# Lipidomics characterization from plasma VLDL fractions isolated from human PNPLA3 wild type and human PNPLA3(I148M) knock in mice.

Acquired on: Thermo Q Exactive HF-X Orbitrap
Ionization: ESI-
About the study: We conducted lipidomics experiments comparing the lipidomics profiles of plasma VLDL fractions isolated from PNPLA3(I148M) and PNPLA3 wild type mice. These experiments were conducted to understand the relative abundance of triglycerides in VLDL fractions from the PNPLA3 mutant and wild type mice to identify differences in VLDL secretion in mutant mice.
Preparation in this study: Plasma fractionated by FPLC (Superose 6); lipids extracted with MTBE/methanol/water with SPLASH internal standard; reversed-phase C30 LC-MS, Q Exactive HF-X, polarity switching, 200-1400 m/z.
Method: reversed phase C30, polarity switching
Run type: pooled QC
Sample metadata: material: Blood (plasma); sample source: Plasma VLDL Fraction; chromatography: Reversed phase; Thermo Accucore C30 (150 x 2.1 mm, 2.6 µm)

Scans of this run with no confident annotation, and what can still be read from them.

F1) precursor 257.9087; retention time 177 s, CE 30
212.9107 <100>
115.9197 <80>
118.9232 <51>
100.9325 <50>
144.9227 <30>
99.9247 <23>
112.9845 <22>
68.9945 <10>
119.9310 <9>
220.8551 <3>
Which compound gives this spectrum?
Reads as inorganic or metal-containing ion.

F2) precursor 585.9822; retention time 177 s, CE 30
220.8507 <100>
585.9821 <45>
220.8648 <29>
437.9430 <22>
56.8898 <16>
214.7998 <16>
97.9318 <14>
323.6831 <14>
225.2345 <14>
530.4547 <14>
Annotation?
Reads as inorganic or metal-containing ion.

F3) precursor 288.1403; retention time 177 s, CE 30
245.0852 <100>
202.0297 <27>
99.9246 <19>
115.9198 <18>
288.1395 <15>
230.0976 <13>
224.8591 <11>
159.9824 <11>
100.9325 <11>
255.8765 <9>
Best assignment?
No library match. Ranked ion formulas (unconfirmed): C20H18NO- (score 0.27, explains 32%).

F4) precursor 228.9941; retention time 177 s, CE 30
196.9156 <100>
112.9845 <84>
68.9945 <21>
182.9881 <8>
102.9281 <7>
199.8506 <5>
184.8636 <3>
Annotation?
The ion is C4H3F6O4-. The spectrum may be mixed.

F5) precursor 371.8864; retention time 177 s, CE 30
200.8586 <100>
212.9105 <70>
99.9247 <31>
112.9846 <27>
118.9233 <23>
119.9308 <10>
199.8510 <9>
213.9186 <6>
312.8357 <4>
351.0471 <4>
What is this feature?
Reads as inorganic or metal-containing ion.

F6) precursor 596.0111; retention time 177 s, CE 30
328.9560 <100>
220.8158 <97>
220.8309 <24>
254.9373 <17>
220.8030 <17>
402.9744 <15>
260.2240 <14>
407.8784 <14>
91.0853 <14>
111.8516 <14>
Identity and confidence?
Reads as inorganic or metal-containing ion.

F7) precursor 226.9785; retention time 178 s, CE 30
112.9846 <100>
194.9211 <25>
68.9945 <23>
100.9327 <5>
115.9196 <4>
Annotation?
Reads as inorganic or metal-containing ion.

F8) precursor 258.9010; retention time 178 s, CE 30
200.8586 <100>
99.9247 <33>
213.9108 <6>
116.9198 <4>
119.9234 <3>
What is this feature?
Reads as inorganic or metal-containing ion.

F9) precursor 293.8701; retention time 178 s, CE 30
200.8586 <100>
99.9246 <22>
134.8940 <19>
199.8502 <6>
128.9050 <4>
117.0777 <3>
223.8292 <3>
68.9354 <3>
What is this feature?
Reads as inorganic or metal-containing ion.

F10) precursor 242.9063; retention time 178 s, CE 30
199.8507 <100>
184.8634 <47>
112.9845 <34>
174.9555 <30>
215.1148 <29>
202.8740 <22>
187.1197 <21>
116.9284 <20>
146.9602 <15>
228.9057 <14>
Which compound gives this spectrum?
Reads as inorganic or metal-containing ion.

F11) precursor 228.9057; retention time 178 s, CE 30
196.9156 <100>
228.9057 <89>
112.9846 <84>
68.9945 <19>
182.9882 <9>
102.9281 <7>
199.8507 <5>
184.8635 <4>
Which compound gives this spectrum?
Reads as inorganic or metal-containing ion.

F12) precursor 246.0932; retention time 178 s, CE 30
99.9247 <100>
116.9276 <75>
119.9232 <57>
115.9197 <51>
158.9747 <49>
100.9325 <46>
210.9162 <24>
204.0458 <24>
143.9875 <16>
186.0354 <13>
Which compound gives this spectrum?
Probably not a sample metabolite as such: iron adduct ion, FeC10H22O3-.

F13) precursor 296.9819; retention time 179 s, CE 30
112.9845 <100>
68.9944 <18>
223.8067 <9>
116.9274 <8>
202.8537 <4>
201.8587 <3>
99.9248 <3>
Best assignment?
Reads as inorganic or metal-containing ion.

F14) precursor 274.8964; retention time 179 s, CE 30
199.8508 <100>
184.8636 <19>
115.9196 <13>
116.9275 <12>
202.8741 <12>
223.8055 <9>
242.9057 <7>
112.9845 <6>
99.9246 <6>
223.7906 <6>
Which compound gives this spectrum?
Reads as inorganic or metal-containing ion.

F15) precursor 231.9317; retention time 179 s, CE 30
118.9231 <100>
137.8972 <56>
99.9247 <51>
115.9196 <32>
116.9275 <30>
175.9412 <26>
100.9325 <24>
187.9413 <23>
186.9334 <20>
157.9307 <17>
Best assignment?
Reads as inorganic or metal-containing ion.

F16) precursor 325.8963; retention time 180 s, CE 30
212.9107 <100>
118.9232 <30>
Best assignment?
Reads as inorganic or metal-containing ion.

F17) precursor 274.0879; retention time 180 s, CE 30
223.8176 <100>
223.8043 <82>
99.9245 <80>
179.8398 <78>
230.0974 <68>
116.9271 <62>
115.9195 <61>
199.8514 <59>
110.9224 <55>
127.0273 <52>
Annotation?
Tentative composition C15H13FNO3-. Much of the strong signal is not assigned to this ion.

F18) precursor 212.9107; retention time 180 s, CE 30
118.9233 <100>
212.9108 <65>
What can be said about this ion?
Reads as inorganic or metal-containing ion.

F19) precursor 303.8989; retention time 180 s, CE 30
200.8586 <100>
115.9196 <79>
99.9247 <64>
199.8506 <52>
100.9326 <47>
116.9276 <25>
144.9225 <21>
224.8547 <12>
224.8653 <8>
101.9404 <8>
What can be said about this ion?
Reads as inorganic or metal-containing ion.

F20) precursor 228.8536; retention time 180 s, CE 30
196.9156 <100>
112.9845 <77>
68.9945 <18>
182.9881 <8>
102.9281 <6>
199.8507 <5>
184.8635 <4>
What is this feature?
Reads as inorganic or metal-containing ion. The spectrum may be mixed.

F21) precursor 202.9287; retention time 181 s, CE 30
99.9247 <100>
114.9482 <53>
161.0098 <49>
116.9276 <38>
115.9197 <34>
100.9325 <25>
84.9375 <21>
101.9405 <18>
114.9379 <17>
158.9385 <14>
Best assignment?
Reads as inorganic or metal-containing ion.

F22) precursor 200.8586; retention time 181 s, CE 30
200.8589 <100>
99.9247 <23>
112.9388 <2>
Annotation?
Reads as inorganic or metal-containing ion.

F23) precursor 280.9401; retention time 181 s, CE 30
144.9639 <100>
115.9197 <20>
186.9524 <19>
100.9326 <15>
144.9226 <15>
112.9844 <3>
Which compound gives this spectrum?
Reads as inorganic or metal-containing ion. The spectrum may be mixed.

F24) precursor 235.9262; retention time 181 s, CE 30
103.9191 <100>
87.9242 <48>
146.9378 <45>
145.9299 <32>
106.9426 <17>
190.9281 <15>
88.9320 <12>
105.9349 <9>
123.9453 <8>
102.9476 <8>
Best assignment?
Reads as inorganic or metal-containing ion.

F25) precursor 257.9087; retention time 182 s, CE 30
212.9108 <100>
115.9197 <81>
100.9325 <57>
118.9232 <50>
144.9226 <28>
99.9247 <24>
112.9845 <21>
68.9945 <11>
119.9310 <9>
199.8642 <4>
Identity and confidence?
Reads as inorganic or metal-containing ion.

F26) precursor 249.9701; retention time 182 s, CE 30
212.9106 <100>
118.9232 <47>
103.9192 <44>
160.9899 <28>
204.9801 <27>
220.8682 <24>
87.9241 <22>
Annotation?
Reads as inorganic or metal-containing ion. The spectrum may be mixed.

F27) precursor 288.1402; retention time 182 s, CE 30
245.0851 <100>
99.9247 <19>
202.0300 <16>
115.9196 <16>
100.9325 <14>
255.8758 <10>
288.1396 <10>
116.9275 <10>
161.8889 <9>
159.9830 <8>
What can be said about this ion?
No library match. Ranked ion formulas (unconfirmed): C20H18NO- (score 0.13, explains 30%).

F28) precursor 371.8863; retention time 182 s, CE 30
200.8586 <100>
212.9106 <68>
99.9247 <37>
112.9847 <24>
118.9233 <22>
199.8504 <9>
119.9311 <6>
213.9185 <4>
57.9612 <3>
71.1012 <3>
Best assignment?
Reads as inorganic or metal-containing ion.

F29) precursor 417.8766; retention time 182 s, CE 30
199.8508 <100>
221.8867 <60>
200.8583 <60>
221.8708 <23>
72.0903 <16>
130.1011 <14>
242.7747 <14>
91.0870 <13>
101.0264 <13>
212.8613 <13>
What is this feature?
Reads as inorganic or metal-containing ion.

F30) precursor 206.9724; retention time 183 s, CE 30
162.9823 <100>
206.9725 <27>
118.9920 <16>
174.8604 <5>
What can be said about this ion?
Reads as inorganic or metal-containing ion.

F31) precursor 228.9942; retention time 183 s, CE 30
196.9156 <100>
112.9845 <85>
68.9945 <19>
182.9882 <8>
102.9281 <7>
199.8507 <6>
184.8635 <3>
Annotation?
The ion is C4H3F6O4-. The spectrum may be mixed.

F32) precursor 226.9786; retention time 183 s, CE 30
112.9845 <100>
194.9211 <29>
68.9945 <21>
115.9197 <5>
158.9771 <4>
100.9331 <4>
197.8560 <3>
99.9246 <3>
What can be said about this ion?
Reads as inorganic or metal-containing ion. This scan alone may not settle the call.

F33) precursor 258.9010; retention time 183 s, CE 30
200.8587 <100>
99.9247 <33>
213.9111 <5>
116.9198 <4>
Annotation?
Reads as inorganic or metal-containing ion.

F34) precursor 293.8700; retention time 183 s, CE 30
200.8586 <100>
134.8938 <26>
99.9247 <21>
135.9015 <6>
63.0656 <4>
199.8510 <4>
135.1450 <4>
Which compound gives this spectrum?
Reads as inorganic or metal-containing ion.
